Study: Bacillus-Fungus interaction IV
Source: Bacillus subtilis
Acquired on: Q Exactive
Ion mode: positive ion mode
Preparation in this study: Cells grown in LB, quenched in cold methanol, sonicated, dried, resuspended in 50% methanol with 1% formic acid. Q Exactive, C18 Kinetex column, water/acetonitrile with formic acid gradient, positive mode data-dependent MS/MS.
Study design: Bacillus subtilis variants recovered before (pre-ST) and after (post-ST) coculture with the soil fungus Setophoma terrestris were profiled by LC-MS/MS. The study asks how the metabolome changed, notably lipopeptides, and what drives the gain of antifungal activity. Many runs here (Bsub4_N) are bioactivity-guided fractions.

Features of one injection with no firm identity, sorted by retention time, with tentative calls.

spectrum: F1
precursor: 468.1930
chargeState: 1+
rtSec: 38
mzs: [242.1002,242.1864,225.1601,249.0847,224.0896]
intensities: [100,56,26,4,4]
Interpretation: Formula candidates: C23H31N3NaO4S+, score 0.21. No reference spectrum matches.

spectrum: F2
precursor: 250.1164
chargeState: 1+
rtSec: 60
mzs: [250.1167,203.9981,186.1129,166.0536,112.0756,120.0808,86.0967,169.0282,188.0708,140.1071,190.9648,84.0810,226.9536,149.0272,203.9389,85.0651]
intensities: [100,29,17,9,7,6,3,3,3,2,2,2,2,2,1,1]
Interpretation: Composition C10H17N3NaO3+; not identified further. This ion alone may not settle the call.

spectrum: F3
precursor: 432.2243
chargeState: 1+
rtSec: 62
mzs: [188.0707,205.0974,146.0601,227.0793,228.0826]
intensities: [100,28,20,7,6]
label: ["C11H10NO2+","C11H13N2O2+","C9H8NO+",null,null]
Interpretation: [M+H]+ of C21H29N5O5; a weak lead is CC(C)CC(NC(=O)C(N)CC(N)=O)C(=O)NC(Cc1c[nH]c2ccccc12)C(=O)O or something close to it. Likely class: Polypeptides.
Chance of each structure for C21H29N5O5 [M+H]+: CC(C)CC(NC(=O)C(N)CC(N)=O)C(=O)NC(Cc1c[nH]c2ccccc12)C(=O)O, p=0.23; CCC(C)C(NC(=O)C(N)CC(N)=O)C(=O)NC(Cc1c[nH]c2ccccc12)C(=O)O, p=0.07; something else, p=0.70

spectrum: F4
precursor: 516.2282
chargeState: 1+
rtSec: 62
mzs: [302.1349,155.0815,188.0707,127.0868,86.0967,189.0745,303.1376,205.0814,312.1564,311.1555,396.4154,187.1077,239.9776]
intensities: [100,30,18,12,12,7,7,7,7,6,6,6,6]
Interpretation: Low-mass fragments fit 155.0815 C7H11N2O2+, 127.0868 C6H11N2O+, 86.0967 C5H12N+. No confident formula. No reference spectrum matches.

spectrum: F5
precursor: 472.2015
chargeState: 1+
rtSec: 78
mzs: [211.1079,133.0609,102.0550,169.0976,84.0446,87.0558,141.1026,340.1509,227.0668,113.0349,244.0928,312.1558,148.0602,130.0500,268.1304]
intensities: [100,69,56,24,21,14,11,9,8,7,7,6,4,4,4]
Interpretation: Low-mass fragments fit 169.0976 C8H13N2O2+, 141.1026 C7H13N2O+, 113.0349 C4H5N2O2+, 102.0550 C4H8NO2+, 87.0558 C3H7N2O+, 84.0446 C4H6NO+. No confident formula. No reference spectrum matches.

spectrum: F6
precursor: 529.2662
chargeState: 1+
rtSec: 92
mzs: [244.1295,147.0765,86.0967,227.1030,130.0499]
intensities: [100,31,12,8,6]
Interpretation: Low-mass fragments fit 147.0765 C5H11N2O3+, 130.0499 C5H8NO3+, 86.0967 C5H12N+. Formula candidates: C27H37N4O7+, score 0.22. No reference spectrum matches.

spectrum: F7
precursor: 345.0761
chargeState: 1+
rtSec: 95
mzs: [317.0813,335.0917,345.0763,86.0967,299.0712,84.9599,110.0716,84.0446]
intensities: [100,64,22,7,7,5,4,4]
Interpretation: Precursor loses CO to 317.0813. Low-mass fragments fit 86.0967 C5H12N+. No confident formula. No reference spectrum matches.

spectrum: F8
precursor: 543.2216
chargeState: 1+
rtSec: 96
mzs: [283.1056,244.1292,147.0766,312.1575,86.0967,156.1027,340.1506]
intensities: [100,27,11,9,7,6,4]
label: ["C14H16N2NaO3+","C10H18N3O4+","C5H11N2O3+","C17H23NNaO3+","C5H12N+","C8H14NO2+","C15H22N3O6+"]
Interpretation: C28H32N4NaO6+; most likely C14H16N2O3 as [2M+Na]+. No structure assigned. This ion alone may not settle the call.

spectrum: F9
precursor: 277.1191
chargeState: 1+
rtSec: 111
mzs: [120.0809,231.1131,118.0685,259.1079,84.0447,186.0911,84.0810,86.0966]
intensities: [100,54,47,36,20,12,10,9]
label: ["C8H10N+","C13H15N2O2+",null,"C14H15N2O3+","C4H6NO+","C12H12NO+","C5H10N+","C5H12N+"]
Interpretation: [M+H]+ of C14H16N2O4; a weak lead is 3-(5-benzyl-3,6-dioxopiperazin-2-yl)propanoic acid, O=C(O)CCC1NC(=O)C(Cc2ccccc2)NC1=O or something close to it. Likely class: Carboxylic acids and derivatives.
Chance of each structure for C14H16N2O4 [M+H]+: 3-(5-benzyl-3,6-dioxopiperazin-2-yl)propanoic acid, O=C(O)CCC1NC(=O)C(Cc2ccccc2)NC1=O, p=0.65; something else, p=0.35

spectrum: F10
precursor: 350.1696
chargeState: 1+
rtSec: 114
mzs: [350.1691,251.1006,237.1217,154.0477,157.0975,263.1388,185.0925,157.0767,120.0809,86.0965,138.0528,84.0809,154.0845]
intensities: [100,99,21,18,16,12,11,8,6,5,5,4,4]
label: ["precursor","C10H16N2NaO4+","C10H18N2NaO3+","C5H9NNaO3+","C7H13N2O2+","C14H19N2O3+","C8H13N2O3+","C10H9N2+","C8H10N+","C5H12N+","C5H9NNaO2+","C5H10N+","C6H13NNaO2+"]
Interpretation: Best ion formula, uncertain: C15H25N3NaO5+. This ion alone may not settle the call.

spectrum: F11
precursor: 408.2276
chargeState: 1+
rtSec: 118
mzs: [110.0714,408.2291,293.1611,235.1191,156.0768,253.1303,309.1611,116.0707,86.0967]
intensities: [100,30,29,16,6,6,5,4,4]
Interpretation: Low-mass fragments fit 156.0768 C6H10N3O2+, 110.0714 C5H8N3+. No confident formula. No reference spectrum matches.

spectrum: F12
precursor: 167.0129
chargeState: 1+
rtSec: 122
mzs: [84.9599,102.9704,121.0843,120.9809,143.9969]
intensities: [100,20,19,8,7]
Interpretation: Reads as inorganic or metal-containing ion. This scan alone may not settle the call.

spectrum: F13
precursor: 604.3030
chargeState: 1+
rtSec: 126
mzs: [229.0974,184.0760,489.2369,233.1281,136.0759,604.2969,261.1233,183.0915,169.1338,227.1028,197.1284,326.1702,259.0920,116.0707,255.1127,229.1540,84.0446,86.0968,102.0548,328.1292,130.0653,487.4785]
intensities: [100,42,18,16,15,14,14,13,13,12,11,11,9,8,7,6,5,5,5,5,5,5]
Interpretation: Low-mass fragments fit 169.1338 C9H17N2O+, 136.0759 C8H10NO+, 116.0707 C5H10NO2+, 102.0548 C4H8NO2+, 86.0968 C5H12N+, 84.0446 C4H6NO+. Formula candidates: C34H42N3O7+, score 0.15. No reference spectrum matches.

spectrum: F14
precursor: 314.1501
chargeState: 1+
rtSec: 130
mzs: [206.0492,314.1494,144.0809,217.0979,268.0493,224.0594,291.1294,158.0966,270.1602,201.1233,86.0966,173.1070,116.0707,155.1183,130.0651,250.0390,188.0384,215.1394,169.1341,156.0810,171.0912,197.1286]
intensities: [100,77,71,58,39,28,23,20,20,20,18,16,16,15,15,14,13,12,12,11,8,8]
label: [null,"precursor","C10H10N+","C12H13N2O2+",null,null,null,"C11H12N+","C16H20N3O+",null,"C5H12N+","C11H13N2+","C5H10NO2+","C8H15N2O+","C9H8N+",null,null,null,null,"C11H10N+","C11H11N2+",null]
Interpretation: Best ion formula, uncertain: C17H20N3O3+.

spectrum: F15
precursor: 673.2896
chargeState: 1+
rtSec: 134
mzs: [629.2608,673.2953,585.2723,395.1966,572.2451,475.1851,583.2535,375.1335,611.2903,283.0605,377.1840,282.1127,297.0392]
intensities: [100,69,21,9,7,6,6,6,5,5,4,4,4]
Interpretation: Formula candidates: C39H42N2NaO7+, score 0.24. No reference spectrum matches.

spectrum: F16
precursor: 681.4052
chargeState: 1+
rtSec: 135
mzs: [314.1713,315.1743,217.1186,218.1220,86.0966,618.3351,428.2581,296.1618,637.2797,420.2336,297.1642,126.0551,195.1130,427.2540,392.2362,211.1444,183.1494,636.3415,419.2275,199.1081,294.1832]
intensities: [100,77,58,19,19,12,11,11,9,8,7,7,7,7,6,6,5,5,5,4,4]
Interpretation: Low-mass fragments fit 126.0551 C6H8NO2+, 86.0966 C5H12N+. No confident formula. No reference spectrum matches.

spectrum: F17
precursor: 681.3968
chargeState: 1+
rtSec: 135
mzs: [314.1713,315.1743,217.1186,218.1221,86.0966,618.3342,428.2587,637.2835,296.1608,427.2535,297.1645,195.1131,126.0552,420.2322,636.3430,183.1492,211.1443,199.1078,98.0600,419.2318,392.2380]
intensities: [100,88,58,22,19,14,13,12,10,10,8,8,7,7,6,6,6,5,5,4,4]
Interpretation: Low-mass fragments fit 126.0552 C6H8NO2+, 86.0966 C5H12N+. No confident formula. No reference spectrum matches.

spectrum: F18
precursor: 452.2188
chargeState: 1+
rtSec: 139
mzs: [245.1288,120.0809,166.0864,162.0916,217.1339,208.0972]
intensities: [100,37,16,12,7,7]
label: ["C14H17N2O2+","C8H10N+","C9H12NO2+","C10H12NO+","C13H17N2O+","C11H14NO3+"]
Interpretation: Best ion formula, uncertain: C25H30N3O5+.

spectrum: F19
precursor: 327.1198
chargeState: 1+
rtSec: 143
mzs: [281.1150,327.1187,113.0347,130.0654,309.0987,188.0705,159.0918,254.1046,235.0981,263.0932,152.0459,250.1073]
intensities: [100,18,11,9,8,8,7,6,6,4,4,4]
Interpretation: Precursor loses CH2O2 to 281.1150. Low-mass fragments fit 159.0918 C10H11N2+, 130.0654 C9H8N+, 113.0347 C4H5N2O2+. Formula candidates: C15H15N6O3+, score 0.20. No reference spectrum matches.

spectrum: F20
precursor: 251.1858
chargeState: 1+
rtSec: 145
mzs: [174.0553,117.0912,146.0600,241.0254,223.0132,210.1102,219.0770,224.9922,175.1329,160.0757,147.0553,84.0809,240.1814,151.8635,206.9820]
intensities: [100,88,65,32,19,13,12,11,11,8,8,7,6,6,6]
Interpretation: Composition C12H27O5+; not identified further. This scan alone may not settle the call. Much of the strong signal is not assigned to this ion.

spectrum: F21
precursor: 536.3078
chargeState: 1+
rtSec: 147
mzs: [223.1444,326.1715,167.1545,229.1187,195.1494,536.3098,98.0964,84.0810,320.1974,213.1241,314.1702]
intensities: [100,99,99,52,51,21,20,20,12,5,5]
label: ["C12H19N2O2+","C15H24N3O5+","C10H19N2+","C10H17N2O4+","C11H19N2O+","precursor","C6H12N+","C5H10N+","C17H26N3O3+","C10H17N2O3+","C14H24N3O5+"]
Interpretation: Best ion formula, uncertain: C26H42N5O7+.

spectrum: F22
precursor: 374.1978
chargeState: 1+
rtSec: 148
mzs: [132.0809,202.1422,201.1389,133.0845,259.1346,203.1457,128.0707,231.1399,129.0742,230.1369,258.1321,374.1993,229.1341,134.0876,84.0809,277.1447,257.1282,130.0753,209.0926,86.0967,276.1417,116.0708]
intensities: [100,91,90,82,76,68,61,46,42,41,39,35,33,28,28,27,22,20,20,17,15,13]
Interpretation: Low-mass fragments fit 132.0809 C9H10N+, 128.0707 C6H10NO2+, 116.0708 C5H10NO2+, 86.0967 C5H12N+, 84.0809 C5H10N+. No confident formula. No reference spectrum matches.
